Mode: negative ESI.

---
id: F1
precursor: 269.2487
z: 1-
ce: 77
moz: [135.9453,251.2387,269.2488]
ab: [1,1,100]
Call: Tentative composition C17H33O2-. This scan alone may not settle the call. Observed at 0.8 min.

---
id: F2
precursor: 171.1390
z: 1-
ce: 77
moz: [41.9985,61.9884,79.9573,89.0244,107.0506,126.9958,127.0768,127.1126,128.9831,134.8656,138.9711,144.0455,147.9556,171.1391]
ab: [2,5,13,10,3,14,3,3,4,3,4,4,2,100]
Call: The ion is C10H19O2-. Observed at 0.8 min.

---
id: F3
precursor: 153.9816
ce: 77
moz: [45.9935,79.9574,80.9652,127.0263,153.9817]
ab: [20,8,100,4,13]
annotation: [null,null,"HO3S- (loss of C2H3NO2)",null,"C2H4NO5S- precursor"]
Call: Likely 2-nitroethanesulfonic acid, O=[N+]([O-])CCS(=O)(=O)O (C2H5NO5S, [M-H]-). Likely class: Organic sulfonic acids and derivatives. Estimated probability 0.80. Observed at 0.8 min.
Structure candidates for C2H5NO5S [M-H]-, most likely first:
2-nitroethanesulfonic acid, O=[N+]([O-])CCS(=O)(=O)O, p=80%
not listed, p=20%

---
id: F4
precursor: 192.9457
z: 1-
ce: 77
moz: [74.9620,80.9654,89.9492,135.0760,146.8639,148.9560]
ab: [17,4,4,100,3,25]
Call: Reads as inorganic or metal-containing ion. Estimated probability 0.80. Observed at 0.8 min.

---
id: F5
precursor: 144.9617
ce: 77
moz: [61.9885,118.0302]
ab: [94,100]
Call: The ion is C6H3Cl2-. May be an in-source fragment. Observed at 0.8 min.

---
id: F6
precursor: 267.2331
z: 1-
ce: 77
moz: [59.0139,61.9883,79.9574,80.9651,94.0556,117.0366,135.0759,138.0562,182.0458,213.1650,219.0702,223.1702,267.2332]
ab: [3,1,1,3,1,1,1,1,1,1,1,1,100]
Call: Tentative composition C17H31O2-. Observed at 0.8 min.

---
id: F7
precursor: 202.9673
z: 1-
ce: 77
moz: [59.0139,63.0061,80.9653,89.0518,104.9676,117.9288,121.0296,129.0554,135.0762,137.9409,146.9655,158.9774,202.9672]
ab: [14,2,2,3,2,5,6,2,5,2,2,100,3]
annotation: ["C2H3O2-",null,null,null,null,null,"C7H5O2- (loss of CCl2)",null,null,null,null,"C7H5Cl2- (loss of CO2)","C8H5Cl2O2- precursor"]
Call: Ion C8H5Cl2O2-, likely [M-H]- of C8H6Cl2O2; structure open. This scan alone may not settle the call. Estimated probability 0.83. The spectrum may be mixed. Observed at 0.8 min.
Structure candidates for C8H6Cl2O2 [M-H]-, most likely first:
2-(3,4-dichlorophenyl)acetic acid, O=C(O)Cc1ccc(Cl)c(Cl)c1, p=21%
2-chloro-6-(chloromethyl)benzoic acid, O=C(O)c1c(Cl)cccc1CCl, p=7%
2-(2,6-dichlorophenyl)acetic acid, O=C(O)Cc1c(Cl)cccc1Cl, p=4%
not listed, p=68%

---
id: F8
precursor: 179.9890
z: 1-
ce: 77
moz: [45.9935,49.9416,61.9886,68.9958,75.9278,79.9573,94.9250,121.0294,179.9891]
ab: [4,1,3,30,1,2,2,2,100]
annotation: [null,null,null,"CF3-",null,null,null,null,"C3F6NO- precursor"]
Call: Tentative composition C3F6NO-. This scan alone may not settle the call. Estimated probability 0.77. Observed at 0.9 min.

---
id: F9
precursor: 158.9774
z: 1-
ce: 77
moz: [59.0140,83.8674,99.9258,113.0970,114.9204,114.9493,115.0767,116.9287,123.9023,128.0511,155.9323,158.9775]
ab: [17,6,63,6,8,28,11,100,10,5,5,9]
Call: Reads as inorganic or metal-containing ion. Estimated probability 0.80. Observed at 0.9 min.

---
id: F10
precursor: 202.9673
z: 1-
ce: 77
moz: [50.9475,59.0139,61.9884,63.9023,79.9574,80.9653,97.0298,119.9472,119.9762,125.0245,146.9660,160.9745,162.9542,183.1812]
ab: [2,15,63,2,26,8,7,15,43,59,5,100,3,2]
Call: The ion is C8H5Cl2O2-. This scan alone may not settle the call. Some main peaks are unassigned, so the spectrum may be mixed. The spectrum may be mixed. Observed at 0.9 min.

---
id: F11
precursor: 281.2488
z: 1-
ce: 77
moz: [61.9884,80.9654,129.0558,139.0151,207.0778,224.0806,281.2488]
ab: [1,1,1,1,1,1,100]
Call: Tentative composition C18H33O2-. Observed at 0.9 min.

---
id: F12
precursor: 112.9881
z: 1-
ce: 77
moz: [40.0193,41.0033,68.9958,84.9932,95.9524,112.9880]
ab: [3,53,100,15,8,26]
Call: Precursor loses CO to 84.9932. By mass alone: 41.0033 C2HO-. Observed at 0.9 min.

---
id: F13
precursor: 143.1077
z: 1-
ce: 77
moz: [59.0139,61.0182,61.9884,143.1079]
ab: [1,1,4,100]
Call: The ion is C8H15O2-. Observed at 0.9 min.

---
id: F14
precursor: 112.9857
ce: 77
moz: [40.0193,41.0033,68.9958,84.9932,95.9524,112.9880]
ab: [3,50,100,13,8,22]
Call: Precursor loses CO2 to 68.9958. By mass alone: 41.0033 C2HO-. Observed at 0.9 min.

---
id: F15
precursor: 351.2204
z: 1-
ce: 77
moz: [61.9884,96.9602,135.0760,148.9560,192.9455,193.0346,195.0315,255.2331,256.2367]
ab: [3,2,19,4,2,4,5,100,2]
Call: Candidate ion formulas, none certain: C17H35O5S-, score 0.38. Observed at 0.9 min.

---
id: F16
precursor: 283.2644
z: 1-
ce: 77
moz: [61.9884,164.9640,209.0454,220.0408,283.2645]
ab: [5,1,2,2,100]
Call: The ion is C18H35O2-. Observed at 0.9 min.

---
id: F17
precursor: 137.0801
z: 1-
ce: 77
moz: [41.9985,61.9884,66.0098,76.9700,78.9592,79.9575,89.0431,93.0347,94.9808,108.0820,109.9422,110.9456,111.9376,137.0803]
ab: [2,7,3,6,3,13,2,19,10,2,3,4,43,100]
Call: No confident match or formula. Observed at 0.9 min.

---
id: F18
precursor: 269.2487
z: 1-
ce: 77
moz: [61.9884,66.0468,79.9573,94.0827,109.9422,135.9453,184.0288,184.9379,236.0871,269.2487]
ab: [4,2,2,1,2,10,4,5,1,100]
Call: Tentative composition C17H33O2-. Observed at 0.9 min.

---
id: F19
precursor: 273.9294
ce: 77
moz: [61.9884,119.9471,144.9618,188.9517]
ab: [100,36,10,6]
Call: Reads as inorganic or metal-containing ion. Estimated probability 0.80. Observed at 0.9 min.

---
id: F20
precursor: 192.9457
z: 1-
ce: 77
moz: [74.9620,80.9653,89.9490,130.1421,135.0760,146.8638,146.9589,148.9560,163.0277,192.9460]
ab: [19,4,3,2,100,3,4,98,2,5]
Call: Reads as inorganic or metal-containing ion. Estimated probability 0.80. Observed at 0.9 min.

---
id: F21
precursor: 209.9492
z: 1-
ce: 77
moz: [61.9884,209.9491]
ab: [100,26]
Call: Reads as inorganic or metal-containing ion. This scan alone may not settle the call. Estimated probability 0.78. Observed at 0.9 min.

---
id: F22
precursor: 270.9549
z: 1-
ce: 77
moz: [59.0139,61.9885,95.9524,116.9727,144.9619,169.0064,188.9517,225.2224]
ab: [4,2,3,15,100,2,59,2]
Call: Reads as inorganic or metal-containing ion. Estimated probability 0.80. Observed at 0.9 min.

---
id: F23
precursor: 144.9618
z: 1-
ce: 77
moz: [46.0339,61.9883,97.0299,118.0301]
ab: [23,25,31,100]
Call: Tentative composition C6H3Cl2-. Some main peaks are unassigned, so the spectrum may be mixed. Observed at 0.9 min.

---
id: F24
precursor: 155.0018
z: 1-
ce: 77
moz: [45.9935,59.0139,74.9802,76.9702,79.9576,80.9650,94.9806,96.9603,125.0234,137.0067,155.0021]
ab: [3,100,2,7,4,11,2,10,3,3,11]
annotation: [null,"C2H3O2- (loss of CH4O3S)",null,"CHO2S- (loss of C2H6O3)",null,"HO3S- (loss of C3H6O2)",null,"HO4S- (loss of C3H6O)",null,null,"C3H7O5S- precursor"]
Call: Tentative composition C3H7O5S-. The call may need more than this one scan. Estimated probability 0.84. Observed at 0.9 min.

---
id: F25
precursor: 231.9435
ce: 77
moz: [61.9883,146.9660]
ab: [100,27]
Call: Reads as inorganic or metal-containing ion. Estimated probability 0.80. Observed at 0.9 min.

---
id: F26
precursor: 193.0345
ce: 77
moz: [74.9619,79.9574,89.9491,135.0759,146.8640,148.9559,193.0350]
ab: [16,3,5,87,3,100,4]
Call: Reads as inorganic or metal-containing ion. Estimated probability 0.80. The spectrum may be mixed. Observed at 0.9 min.

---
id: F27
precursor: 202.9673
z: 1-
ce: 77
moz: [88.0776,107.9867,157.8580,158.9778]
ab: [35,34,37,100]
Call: The ion is C8H5Cl2O2-. This scan alone may not settle the call. Some main peaks are unassigned, so the spectrum may be mixed. The spectrum may be mixed. Observed at 0.9 min.

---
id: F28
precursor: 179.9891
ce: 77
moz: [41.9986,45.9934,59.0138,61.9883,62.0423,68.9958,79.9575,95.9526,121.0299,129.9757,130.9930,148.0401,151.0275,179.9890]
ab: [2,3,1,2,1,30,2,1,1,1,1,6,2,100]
annotation: ["CNO-",null,null,null,null,"CF3-",null,null,null,null,"C3F5- (loss of FNO)",null,null,"C3F6NO- precursor"]
Call: Ion C3F6NO-, likely [M-H]- of C3HF6NO; structure open. This scan alone may not settle the call. Estimated probability 0.74. Observed at 0.9 min.
Structure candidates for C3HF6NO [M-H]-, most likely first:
N-(1,1,1,3,3,3-hexafluoropropan-2-ylidene)hydroxylamine, ON=C(C(F)(F)F)C(F)(F)F, p=21%
2,2,2-trifluoro-N-(trifluoromethyl)acetamide, O=C(NC(F)(F)F)C(F)(F)F, p=20%
not listed, p=59%

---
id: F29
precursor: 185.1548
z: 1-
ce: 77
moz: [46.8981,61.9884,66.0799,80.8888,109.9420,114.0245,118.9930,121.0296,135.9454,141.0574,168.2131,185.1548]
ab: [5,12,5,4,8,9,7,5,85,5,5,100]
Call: Tentative composition C11H21O2-. Observed at 1.0 min.

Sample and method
Source: Mus musculus
Instrument: Thermo orbitrap exploris 240
This injection: material: differentiated brown adipocytes; treatment: 13C-labelled BCAA (Leu, Ile, Val) tracer; time: 6 h; genotype: MBC knockout; Cell; chromatography: HILIC; ACQUITY UPLC BEH Amide (100 × 2.1mm, 1.7um)
Dataset: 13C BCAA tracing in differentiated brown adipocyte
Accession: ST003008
